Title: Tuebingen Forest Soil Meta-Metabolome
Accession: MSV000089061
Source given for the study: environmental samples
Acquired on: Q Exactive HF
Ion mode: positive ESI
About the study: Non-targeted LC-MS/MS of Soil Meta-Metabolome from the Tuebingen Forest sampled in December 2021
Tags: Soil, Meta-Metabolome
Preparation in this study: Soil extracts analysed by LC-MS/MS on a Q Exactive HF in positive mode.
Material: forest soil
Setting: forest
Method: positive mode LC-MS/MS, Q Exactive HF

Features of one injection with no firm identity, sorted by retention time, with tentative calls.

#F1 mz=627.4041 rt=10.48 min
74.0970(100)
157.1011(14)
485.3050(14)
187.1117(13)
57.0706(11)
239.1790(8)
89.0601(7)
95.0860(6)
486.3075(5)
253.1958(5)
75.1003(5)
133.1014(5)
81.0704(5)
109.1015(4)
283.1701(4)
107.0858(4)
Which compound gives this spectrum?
Small ions: 157.1011 C12H13+, 95.0860 C7H11+, 89.0601 C4H9O2+, 74.0970 C4H12N+. Formula: undetermined. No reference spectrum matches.

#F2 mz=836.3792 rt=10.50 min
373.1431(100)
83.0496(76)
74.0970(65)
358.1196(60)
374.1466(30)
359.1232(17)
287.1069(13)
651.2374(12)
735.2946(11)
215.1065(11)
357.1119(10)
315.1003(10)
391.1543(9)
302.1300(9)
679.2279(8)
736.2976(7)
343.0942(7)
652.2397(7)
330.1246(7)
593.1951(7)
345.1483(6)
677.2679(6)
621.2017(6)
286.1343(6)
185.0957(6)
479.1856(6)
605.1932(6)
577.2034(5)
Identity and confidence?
Small ions: 83.0496 C5H7O+, 74.0970 C4H12N+. Formula: undetermined. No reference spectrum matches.

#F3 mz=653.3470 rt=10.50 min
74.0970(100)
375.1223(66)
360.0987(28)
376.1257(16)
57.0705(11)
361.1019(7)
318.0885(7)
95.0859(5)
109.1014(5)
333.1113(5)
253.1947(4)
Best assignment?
Small ions: 95.0859 C7H11+, 74.0970 C4H12N+. Formula: undetermined. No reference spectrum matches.
